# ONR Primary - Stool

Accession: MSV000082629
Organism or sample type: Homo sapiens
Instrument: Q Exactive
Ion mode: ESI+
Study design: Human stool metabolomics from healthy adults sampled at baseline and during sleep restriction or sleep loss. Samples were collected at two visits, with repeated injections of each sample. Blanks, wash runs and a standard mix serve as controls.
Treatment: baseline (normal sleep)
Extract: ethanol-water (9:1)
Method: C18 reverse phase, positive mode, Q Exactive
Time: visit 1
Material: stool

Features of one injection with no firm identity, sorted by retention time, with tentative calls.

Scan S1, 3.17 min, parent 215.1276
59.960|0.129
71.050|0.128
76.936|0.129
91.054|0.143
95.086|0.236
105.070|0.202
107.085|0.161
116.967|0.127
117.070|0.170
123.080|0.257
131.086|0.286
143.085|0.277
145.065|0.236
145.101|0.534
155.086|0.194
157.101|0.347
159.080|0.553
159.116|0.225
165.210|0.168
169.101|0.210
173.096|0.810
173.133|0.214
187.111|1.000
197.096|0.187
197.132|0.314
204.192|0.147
Ion formula C11H19O4+; adduct and structure open. This scan alone may not settle the call.

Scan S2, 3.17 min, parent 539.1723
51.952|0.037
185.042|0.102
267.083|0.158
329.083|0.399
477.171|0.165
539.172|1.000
Likely formula C23H32O13 ([M+Na]+, ion C23H32NaO13+). Confidence 0.75.
Peaks:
539.172 precursor
329.083 C12H18NaO9+
267.083 C11H16NaO6+
185.042 C6H10NaO5+
Ranked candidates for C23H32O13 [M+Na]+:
COc1cc(C=CCO)cc(OC)c1OC1OC(COC(=O)CC(C)(O)CC(=O)O)C(O)C(O)C1O (0.37)
other (0.63)

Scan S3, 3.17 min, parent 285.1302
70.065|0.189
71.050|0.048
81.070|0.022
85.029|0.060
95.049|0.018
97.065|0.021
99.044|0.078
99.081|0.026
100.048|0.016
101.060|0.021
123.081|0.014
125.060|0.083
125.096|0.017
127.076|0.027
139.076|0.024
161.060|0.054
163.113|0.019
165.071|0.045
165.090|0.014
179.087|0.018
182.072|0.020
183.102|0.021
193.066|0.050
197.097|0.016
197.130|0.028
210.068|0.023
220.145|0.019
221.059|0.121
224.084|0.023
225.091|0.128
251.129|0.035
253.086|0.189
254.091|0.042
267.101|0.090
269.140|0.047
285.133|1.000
Low-mass fragments fit 125.096 C8H13O+, 123.081 C8H11O+, 101.060 C5H9O2+, 99.081 C6H11O+, 99.044 C5H7O2+, 97.065 C6H9O+, 95.049 C6H7O+, 85.029 C4H5O2+, 81.070 C6H9+, 71.050 C4H7O+, 70.065 C4H8N+. Possible markers: 70.065 (proline immonium). No formula scored well. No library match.

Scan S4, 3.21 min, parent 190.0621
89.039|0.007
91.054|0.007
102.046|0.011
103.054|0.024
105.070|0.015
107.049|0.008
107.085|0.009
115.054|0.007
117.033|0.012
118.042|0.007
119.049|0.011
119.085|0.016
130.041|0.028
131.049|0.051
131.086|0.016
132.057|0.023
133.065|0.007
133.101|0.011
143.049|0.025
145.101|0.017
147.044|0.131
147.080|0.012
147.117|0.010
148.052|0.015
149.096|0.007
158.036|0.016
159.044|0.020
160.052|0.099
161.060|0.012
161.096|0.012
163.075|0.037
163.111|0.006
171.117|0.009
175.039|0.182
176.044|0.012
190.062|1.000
Likely calcium adduct ion: CaC5H14N2O3+. Confidence 0.51.

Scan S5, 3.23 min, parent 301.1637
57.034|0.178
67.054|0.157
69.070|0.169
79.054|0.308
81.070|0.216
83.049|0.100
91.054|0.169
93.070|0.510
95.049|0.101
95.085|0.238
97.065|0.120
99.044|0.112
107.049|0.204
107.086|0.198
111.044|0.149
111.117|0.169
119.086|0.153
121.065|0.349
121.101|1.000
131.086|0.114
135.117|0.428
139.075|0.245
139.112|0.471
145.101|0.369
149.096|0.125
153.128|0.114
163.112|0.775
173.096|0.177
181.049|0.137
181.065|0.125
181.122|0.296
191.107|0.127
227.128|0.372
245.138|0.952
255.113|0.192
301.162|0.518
Losses from the precursor: C6H10O5 to 139.112, C6H12O6 to 121.101. Tentative formulas, best first: C15H25O6+ 0.81. Top candidate: [M+H]+ of C15H24O6. Under C15H25O6+: fragments: 245.138 C12H21O5+, 227.128 C12H19O4+, 191.107 C12H15O2+, 181.122 C11H17O2+, 173.096 C12H13O+, 163.112 C11H15O+, 153.128 C10H17O+, 149.096 C10H13O+, 145.101 C11H13+, 139.112 C9H15O+, 139.075 C8H11O2+, 135.117 C10H15+, 131.086 C10H11+, 121.101 C9H13+, 121.065 C8H9O+, 119.086 C9H11+, 111.117 C8H15+, 111.044 C6H7O2+, 107.086 C8H11+, 107.049 C7H7O+, 99.044 C5H7O2+, 97.065 C6H9O+, 95.085 C7H11+, 95.049 C6H7O+, 93.070 C7H9+, 91.054 C7H7+, 83.049 C5H7O+, 81.070 C6H9+, 79.054 C6H7+, 69.070 C5H9+, 67.054 C5H7+, 57.034 C3H5O+. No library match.

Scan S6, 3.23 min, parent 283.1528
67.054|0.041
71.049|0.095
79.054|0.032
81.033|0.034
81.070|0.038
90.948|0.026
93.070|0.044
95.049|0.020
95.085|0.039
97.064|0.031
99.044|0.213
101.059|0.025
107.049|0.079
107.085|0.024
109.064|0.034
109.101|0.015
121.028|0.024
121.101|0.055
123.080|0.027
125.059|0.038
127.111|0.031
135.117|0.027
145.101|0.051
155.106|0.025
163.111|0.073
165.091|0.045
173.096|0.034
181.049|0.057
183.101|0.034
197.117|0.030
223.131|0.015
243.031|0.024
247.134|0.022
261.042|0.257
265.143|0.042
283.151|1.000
Losses from the precursor: H2O to 265.143, C6H10O5 to 121.101. Low-mass fragments fit 163.111 C11H15O+, 155.106 C9H15O2+, 145.101 C11H13+, 135.117 C10H15+, 127.111 C8H15O+, 125.059 C7H9O2+, 123.080 C8H11O+, 121.101 C9H13+, 121.028 C7H5O2+, 109.101 C8H13+, 109.064 C7H9O+, 107.085 C8H11+, 107.049 C7H7O+, 101.059 C5H9O2+, 99.044 C5H7O2+, 97.064 C6H9O+, 95.085 C7H11+, 95.049 C6H7O+, 93.070 C7H9+, 81.070 C6H9+, 81.033 C5H5O+, 79.054 C6H7+, 71.049 C4H7O+, 67.054 C5H7+. No formula scored well. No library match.

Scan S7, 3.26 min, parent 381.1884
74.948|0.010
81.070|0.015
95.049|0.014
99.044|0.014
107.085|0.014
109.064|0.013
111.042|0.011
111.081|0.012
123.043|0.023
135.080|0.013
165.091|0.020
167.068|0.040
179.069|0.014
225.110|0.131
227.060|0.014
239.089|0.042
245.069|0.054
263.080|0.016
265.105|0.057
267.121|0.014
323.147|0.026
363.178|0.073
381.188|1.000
Likely formula C18H30O7 ([M+Na]+, ion C18H30NaO7+). Confidence 0.72.
Peaks:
381.188 precursor
363.178 C18H28NaO6+ loss of H2O
323.147 C15H24NaO6+ loss of C3H6O
267.121 C12H20NaO5+
265.105 C12H18NaO5+
239.089 C10H16NaO5+
225.110 C10H18NaO4+
179.069 C10H11O3+
167.068 C7H12NaO3+
165.091 C10H13O2+
135.080 C9H11O+
123.043 C7H7O2+
111.081 C7H11O+
111.042 C4H8NaO2+
109.064 C7H9O+
107.085 C8H11+
99.044 C5H7O2+
95.049 C6H7O+
81.070 C6H9+

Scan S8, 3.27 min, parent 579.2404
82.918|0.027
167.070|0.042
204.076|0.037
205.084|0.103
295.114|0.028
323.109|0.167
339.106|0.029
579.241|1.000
Likely formula C27H40O12 ([M+Na]+, ion C27H40NaO12+). This scan alone may not settle the call. Confidence 0.85.
Peaks:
579.241 precursor
339.106 C16H19O8+
295.114 C13H20NaO6+
205.084 C10H14NaO3+
204.076 C10H13NaO3+•
167.070 C9H11O3+

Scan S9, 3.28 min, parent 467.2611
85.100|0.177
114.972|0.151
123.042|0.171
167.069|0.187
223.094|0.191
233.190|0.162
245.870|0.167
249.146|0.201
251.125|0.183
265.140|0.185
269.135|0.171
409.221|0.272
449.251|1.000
Ion formula probably C23H40NaO8+. Confidence 0.79.
Peaks:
449.251 C23H38NaO7+ loss of H2O
265.140 C13H22NaO4+
251.125 C12H20NaO4+
249.146 C13H22NaO3+
233.190 C16H25O+
223.094 C10H16NaO4+
123.042 C5H8NaO2+
85.100 C6H13+

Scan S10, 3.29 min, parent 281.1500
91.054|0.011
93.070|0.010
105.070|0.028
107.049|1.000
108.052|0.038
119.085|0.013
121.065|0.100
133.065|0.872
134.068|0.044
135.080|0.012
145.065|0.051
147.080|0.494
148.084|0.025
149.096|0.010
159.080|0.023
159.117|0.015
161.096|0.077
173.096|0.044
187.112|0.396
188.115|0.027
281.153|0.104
Low-mass fragments fit 121.065 C8H9O+, 107.049 C7H7O+. Tentative formulas, best first: C14H21N2O4+ 0.13. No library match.

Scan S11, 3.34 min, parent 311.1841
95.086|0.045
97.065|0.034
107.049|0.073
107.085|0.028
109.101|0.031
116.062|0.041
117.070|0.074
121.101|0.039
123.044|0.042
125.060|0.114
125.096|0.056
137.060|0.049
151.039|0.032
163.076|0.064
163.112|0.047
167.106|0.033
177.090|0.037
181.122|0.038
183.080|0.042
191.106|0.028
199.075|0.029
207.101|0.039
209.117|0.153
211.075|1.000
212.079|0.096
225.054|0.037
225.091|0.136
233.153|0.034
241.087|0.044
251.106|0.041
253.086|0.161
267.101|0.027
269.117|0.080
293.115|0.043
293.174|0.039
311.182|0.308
Likely calcium adduct ion: CaC11H31N2O5+. Confidence 0.59.

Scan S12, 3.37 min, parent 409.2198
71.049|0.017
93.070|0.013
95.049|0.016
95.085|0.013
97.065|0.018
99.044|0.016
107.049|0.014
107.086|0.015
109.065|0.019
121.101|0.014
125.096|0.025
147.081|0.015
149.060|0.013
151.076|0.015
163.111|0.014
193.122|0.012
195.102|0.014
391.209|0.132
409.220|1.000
Ion formula probably C20H34NaO7+. This scan alone may not settle the call. Confidence 0.78.
Peaks:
409.220 precursor
391.209 C20H32NaO6+ loss of H2O
195.102 C11H15O3+
193.122 C12H17O2+
163.111 C11H15O+
151.076 C9H11O2+
149.060 C9H9O2+
147.081 C10H11O+
125.096 C8H13O+
121.101 C9H13+
109.065 C7H9O+
107.086 C8H11+
107.049 C7H7O+
99.044 C5H7O2+
97.065 C6H9O+
95.085 C7H11+
95.049 C6H7O+
93.070 C7H9+
71.049 C4H7O+
Ranked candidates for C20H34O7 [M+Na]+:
Rhodojaponin VI, CC1(O)CC23CC(O)C4(O)C(C(O)C(O)C4(C)C)C(C)(O)C2CCC1C3O (0.10)
Kalmitoxin I, CC1(O)CC23C(O)C1CCC2C(C)(O)C1CC(O)C(C)(C)C1(O)C(O)C3O (0.04)
CC1(O)CC2(O)CC(O)C3(O)C(C(O)C(O)C3(C)C)C(C)(O)C3CCC1C32 (0.03)
other (0.83)

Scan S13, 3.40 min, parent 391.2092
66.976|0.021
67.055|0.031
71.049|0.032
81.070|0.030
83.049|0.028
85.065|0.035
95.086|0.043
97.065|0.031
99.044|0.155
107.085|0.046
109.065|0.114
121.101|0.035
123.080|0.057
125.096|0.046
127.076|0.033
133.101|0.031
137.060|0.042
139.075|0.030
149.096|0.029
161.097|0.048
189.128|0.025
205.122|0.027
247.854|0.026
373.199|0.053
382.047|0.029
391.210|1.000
Ion formula probably C20H32NaO6+. Confidence 0.68.
Peaks:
391.210 precursor
373.199 C20H30NaO5+ loss of H2O
205.122 C13H17O2+
189.128 C13H17O+
161.097 C11H13O+
149.096 C10H13O+
139.075 C8H11O2+
137.060 C8H9O2+
133.101 C10H13+
127.076 C7H11O2+
125.096 C8H13O+
123.080 C8H11O+
121.101 C9H13+
109.065 C7H9O+
107.085 C8H11+
99.044 C5H7O2+
97.065 C6H9O+
95.086 C7H11+
85.065 C5H9O+
83.049 C5H7O+
81.070 C6H9+
71.049 C4H7O+
67.055 C5H7+

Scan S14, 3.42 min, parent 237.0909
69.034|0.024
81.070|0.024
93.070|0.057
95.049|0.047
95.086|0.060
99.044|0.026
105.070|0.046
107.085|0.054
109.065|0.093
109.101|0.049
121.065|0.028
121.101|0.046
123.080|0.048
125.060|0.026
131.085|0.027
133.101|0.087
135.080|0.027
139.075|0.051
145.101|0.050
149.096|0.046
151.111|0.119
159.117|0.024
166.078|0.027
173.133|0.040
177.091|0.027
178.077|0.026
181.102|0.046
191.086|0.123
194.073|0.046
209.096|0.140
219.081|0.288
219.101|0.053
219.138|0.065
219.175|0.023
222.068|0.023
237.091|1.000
Ion formula C16H13O2+; adduct and structure open.

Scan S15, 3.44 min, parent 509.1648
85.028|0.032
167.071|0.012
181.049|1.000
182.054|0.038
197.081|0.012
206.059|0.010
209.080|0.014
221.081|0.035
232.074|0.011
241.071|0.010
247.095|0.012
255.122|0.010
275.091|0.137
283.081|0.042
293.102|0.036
Likely formula C24H28O12 ([M+H]+, ion C24H29O12+). Confidence 0.84.
Peaks:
283.081 C13H15O7+
275.091 C15H15O5+
181.049 C9H9O4+
